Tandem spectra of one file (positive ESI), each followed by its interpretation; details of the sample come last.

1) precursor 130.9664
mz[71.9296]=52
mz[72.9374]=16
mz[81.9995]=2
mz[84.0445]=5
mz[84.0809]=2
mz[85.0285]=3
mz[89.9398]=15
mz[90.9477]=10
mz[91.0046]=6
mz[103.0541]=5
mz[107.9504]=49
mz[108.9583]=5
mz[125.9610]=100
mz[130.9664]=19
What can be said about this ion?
Likely inorganic or metal-containing ion. Eluted at 2.7 min.

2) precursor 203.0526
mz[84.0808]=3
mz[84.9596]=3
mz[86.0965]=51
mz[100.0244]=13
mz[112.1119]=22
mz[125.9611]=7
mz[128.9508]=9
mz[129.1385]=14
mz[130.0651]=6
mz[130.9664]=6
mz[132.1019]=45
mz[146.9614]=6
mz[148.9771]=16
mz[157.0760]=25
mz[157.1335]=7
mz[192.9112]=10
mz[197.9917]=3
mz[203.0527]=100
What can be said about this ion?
Small ions: 157.0760 C10H9N2+, 130.0651 C9H8N+. No formula scored well. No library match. Eluted at 3.3 min.

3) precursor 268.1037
mz[84.0809]=23 <C5H10N+>
mz[136.0618]=100 <C5H6N5+>
mz[206.1176]=11
mz[208.0608]=2
mz[250.1438]=9
mz[268.1033]=11 <C10H14N5O4+ precursor>
What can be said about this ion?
[M+H]+ of C10H13N5O4; best candidate, uncertain: Adenosine, Nc1ncnc2c1ncn2C1OC(CO)C(O)C1O. Eluted at 2.9 min.
Ranked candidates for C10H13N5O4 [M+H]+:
- 0.52 Adenosine, Nc1ncnc2c1ncn2C1OC(CO)C(O)C1O
- 0.48 other

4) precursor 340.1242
mz[71.0131]=55 <C3H3O2+>
mz[83.0493]=55 <C5H7O+>
mz[85.0285]=79 <C4H5O2+>
mz[95.0492]=8 <C6H7O+>
mz[97.0649]=17 <C6H9O+>
mz[99.0440]=8 <C5H7O2+>
mz[111.0441]=33 <C6H7O2+>
mz[113.0233]=10 <C5H5O3+>
mz[113.0598]=6 <C6H9O2+>
mz[117.0182]=22 <C4H5O4+>
mz[125.0597]=8 <C7H9O2+>
mz[127.0391]=8 <C6H7O3+>
mz[129.0547]=6 <C6H9O3+>
mz[143.0703]=13 <C7H11O3+>
mz[157.0496]=61 <C7H9O4+>
mz[171.0652]=100 <C8H11O4+>
mz[175.0602]=22 <C7H11O5+>
mz[189.0757]=21 <C8H13O5+>
Annotation?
Ion C12H22NO10+, likely [M+NH4]+ of C12H18O10; structure open. Eluted at 2.8 min.
Ranked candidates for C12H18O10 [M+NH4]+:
- 0.17 Lepidimoic acid, CC1OC(O)C(OC2OC(C(=O)O)=CC(O)C2O)C(O)C1O
- 0.03 CC(O)C(O)C(O)C(C=O)OC1OC(C(=O)O)=CC(O)C1O
- 0.80 other

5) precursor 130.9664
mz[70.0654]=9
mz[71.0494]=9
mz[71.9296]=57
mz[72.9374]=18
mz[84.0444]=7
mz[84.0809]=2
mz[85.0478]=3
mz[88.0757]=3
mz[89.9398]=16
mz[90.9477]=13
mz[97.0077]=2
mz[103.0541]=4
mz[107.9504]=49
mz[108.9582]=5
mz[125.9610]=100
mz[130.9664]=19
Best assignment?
Likely inorganic or metal-containing ion. Eluted at 3.2 min.

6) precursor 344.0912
mz[112.0216]=2 <C5H6NS+>
mz[137.0711]=1 <C7H9N2O+>
mz[151.0322]=2 <C7H7N2S+>
mz[153.0659]=6 <C7H9N2O2+>
mz[165.0659]=5 <C8H9N2O2+>
mz[179.0643]=1
mz[191.0810]=1 <C10H11N2O2+>
mz[192.0897]=1
mz[197.0379]=16 <C8H9N2O2S+>
mz[215.0484]=1
mz[223.0535]=2 <C10H11N2O2S+>
mz[225.0693]=12 <C10H13N2O2S+>
mz[241.0640]=7 <C10H13N2O3S+>
mz[269.0587]=16 <C11H13N2O4S+ (C2H5NO2 lost)>
mz[280.0745]=8 <C12H14N3O3S+ (CH2O2 + H2O lost)>
mz[298.0852]=2 <C12H16N3O4S+ (CH2O2 lost)>
mz[326.0802]=28 <C13H16N3O5S+ (H2O lost)>
mz[344.0913]=100 <C13H18N3O6S+ precursor>
Annotation?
Ion C13H18N3O6S+, likely [M+H]+ of C13H17N3O6S; structure open. Eluted at 2.7 min.

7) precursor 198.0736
mz[81.0336]=8 <C5H5O+>
mz[85.0285]=23 <C4H5O2+>
mz[97.0284]=35 <C5H5O2+>
mz[98.9753]=9
mz[116.9858]=14
mz[124.0755]=8 <C7H10NO+ (H3NaO3 lost)>
mz[134.9963]=16
mz[138.0552]=9 <C7H8NO2+ (H5NaO2 lost)>
mz[140.0705]=11 <C7H10NO2+ (H3NaO2 lost)>
mz[146.9964]=9
mz[152.0684]=89 <C6H11NNaO2+ (CH2O2 lost)>
mz[161.0124]=9
mz[170.9964]=10
mz[174.9849]=31
mz[180.0651]=11
mz[190.9861]=12
mz[192.9488]=8
mz[198.0737]=100 <C7H13NNaO4+ precursor>
Annotation?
Ion C7H13NNaO4+, likely [M+Na]+ of C7H13NO4; structure open. Eluted at 3.0 min.
Ranked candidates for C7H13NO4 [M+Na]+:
- 0.11 2-aminoheptanedioic acid, NC(CCCCC(=O)O)C(=O)O
- 0.03 2-[[(1R)-1-carboxyethyl]amino]butanoic acid, CCC(NC(C)C(=O)O)C(=O)O
- 0.86 other

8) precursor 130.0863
mz[70.0654]=45 <C4H8N+ (C2H4O2 lost)>
mz[71.0494]=48 <C4H7O+ (C2H5NO lost)>
mz[71.9296]=15
mz[72.9374]=4
mz[78.9972]=3
mz[84.0445]=100 <C4H6NO+ (C2H6O lost)>
mz[84.0809]=8 <C5H10N+ (CH2O2 lost)>
mz[88.0757]=18 <C4H10NO+ (C2H2O lost)>
mz[89.9398]=4
mz[90.9476]=3
mz[97.0076]=33
mz[107.9504]=14
mz[112.0758]=2
mz[120.0237]=7
mz[125.9610]=26
mz[130.0863]=18 <C6H12NO2+ precursor>
Best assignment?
Ion C6H12NO2+, likely [M+H]+ of C6H11NO2; structure open. Eluted at 3.1 min.
Ranked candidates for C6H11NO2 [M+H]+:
- 0.15 4-Acetamidobutanal, CC(=O)NCCCC=O
- 0.85 other

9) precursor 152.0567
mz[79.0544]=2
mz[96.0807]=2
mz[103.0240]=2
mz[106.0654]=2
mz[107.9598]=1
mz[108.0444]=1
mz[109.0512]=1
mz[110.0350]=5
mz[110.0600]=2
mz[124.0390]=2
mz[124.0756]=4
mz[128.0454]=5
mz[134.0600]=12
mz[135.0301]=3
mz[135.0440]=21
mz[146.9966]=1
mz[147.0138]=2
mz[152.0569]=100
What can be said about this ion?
Composition C5H6N5O+; not identified further. Eluted at 2.7 min.

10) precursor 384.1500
mz[85.0286]=32 <C4H5O2+>
mz[95.0128]=59 <C5H3O2+>
mz[130.0651]=22
mz[131.0685]=12
mz[141.0183]=39 <C6H5O4+>
mz[157.0763]=12
mz[158.0789]=30
mz[159.0638]=9
mz[175.0867]=24
mz[176.0905]=29
mz[177.0397]=100 <C6H9O6+>
mz[203.0817]=34
mz[204.0849]=53
mz[218.1007]=24
mz[222.0960]=22
mz[246.0958]=11
mz[264.1055]=10
mz[366.1382]=14 <C14H24NO10+ (H2O lost)>
Best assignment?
Best ion formula, uncertain: C14H26NO11+. This scan alone may not settle the call. Eluted at 3.0 min.

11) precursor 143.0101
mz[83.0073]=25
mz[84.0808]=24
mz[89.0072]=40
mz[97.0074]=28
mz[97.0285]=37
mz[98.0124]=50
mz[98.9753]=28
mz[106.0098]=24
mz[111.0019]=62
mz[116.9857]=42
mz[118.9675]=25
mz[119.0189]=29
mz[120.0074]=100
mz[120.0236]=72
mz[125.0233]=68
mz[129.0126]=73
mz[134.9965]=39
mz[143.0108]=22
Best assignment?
No formula scored well. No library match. Eluted at 3.2 min.

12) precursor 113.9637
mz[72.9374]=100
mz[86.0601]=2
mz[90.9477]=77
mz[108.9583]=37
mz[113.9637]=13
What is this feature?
Likely iron adduct ion: FeC2H4NO+. Eluted at 3.0 min.

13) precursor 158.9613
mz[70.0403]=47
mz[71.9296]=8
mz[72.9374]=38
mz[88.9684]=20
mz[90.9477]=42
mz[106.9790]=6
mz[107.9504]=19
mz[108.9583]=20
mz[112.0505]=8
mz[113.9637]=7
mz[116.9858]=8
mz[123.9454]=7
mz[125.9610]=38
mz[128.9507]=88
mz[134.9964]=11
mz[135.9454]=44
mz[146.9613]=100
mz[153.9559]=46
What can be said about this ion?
Likely inorganic or metal-containing ion. Eluted at 3.2 min.

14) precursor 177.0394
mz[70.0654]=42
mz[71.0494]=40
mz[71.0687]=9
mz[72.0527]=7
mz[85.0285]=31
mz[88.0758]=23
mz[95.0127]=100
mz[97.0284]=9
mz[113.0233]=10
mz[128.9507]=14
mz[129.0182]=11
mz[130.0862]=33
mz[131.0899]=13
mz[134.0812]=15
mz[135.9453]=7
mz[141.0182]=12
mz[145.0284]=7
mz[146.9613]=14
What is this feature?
Mass differences fit 2 H2O to 141.0182. Small ions: 113.0233 C5H5O3+, 97.0284 C5H5O2+, 85.0285 C4H5O2+, 71.0494 C4H7O+. No formula scored well. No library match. Eluted at 3.2 min.

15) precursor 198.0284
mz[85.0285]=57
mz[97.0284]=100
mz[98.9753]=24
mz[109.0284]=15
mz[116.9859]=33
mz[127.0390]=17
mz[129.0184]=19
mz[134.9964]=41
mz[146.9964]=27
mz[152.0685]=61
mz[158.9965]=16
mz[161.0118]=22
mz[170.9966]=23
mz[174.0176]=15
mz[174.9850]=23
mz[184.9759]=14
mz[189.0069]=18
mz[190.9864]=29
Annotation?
Small ions: 129.0184 C5H5O4+. No formula scored well. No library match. Eluted at 3.1 min.

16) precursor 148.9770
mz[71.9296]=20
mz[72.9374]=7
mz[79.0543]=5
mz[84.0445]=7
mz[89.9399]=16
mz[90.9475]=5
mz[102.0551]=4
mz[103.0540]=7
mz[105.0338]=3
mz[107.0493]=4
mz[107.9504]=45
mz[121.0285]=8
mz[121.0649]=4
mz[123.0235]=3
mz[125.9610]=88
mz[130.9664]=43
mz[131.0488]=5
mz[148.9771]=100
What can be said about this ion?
Likely iron adduct ion: FeC2H7NO3+. Eluted at 2.7 min.

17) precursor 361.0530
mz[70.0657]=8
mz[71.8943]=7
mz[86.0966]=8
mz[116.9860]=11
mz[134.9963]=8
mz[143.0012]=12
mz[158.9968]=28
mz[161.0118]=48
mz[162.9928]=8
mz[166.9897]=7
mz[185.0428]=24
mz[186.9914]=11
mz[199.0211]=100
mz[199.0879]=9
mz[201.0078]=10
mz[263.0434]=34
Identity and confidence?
Best ion formula, uncertain: C12H18KO10+. This ion alone may not settle the call. Eluted at 2.8 min.

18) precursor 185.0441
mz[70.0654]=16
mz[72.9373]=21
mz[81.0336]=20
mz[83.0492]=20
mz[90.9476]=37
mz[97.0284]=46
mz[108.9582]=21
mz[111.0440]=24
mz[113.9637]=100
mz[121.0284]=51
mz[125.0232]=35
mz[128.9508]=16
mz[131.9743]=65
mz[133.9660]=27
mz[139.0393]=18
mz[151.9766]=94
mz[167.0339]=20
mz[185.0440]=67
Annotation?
Mass differences fit H2O to 167.0339, C2H4O2 to 125.0232, CH2O2 + H2O to 121.0284, C2H2O3 to 111.0440. Small ions: 139.0393 C7H7O3+, 125.0232 C6H5O3+, 111.0440 C6H7O2+, 97.0284 C5H5O2+, 83.0492 C5H7O+, 81.0336 C5H5O+. No formula scored well. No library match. Eluted at 2.7 min.

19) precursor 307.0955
mz[84.0445]=23 <C4H6NO+>
mz[84.0809]=7 <C5H10N+>
mz[114.0372]=25 <C5H8NS+>
mz[114.0549]=17 <C5H8NO2+>
mz[130.0500]=5 <C5H8NO3+>
mz[140.0706]=9 <C7H10NO2+>
mz[142.0498]=15 <C6H8NO3+>
mz[160.0427]=52 <C6H10NO2S+>
mz[168.0656]=19 <C8H10NO3+>
mz[170.0812]=18 <C8H12NO3+>
mz[186.0761]=100 <C8H12NO4+>
mz[218.0483]=42 <C8H12NO4S+ (C3H7NO2 lost)>
mz[243.0797]=52 <C10H15N2O3S+ (CH2O2 + H2O lost)>
mz[243.1701]=5
mz[244.0636]=22 <C10H14NO4S+ (CH5NO2 lost)>
mz[289.0848]=30 <C11H17N2O5S+ (H2O lost)>
mz[290.0685]=4 <C11H16NO6S+ (NH3 lost)>
mz[307.0952]=25 <C11H19N2O6S+ precursor>
Annotation?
Best ion formula, uncertain: C11H19N2O6S+. Eluted at 2.8 min.

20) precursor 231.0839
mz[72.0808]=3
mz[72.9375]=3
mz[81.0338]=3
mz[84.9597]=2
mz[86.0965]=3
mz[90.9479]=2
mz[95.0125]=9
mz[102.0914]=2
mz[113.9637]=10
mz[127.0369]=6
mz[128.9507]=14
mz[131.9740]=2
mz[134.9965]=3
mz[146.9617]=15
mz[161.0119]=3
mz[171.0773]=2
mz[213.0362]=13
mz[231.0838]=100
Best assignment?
Small ions: 81.0338 C5H5O+, 72.0808 C4H10N+. No formula scored well. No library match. Eluted at 2.8 min.

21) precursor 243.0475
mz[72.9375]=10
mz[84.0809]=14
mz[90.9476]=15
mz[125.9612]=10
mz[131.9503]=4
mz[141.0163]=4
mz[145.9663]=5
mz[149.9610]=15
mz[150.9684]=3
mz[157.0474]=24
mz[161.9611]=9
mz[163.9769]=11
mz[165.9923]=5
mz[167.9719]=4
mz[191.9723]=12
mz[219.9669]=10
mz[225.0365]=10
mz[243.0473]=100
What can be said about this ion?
Mass differences fit H2O to 225.0365, C3H2O3 to 157.0474. No formula scored well. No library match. Eluted at 2.7 min.

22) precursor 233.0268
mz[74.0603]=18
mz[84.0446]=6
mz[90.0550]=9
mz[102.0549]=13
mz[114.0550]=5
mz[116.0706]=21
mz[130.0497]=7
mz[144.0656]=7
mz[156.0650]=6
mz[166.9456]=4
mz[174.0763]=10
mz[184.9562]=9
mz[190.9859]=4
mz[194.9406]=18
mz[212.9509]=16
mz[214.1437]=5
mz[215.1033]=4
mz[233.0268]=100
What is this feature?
No formula scored well. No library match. Eluted at 3.1 min.

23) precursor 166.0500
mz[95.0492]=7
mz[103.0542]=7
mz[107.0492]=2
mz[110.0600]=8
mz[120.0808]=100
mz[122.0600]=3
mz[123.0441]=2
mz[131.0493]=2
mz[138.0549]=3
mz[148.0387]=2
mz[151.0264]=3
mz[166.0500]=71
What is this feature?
Composition C8H8NO3+; not identified further. This scan alone may not settle the call. Some main peaks are unassigned, so the spectrum may be mixed. Eluted at 2.8 min.

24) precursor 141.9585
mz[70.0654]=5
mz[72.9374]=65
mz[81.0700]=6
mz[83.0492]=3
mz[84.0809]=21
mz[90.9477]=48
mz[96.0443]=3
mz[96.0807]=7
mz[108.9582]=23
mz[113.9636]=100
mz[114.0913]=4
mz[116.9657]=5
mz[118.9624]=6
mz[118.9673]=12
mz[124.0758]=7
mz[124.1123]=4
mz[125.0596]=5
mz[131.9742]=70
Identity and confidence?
Likely inorganic or metal-containing ion. Eluted at 3.2 min.

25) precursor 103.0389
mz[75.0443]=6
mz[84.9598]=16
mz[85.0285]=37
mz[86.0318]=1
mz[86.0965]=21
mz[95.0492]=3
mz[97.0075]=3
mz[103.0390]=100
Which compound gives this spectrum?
Mass differences fit H2O to 85.0285, CO to 75.0443. Small ions: 85.0285 C4H5O2+, 75.0443 C3H7O2+. No formula scored well. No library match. Eluted at 2.7 min.

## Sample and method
Sample origin: Solanum lycopersicum
Mass spectrometer: Q Exactive
Sample: material: Leaves; method: Scherzo column, positive ESI, Q Exactive; extract: methanol-water (1:1)
Data set: Tomato Endophyte Positive Mode
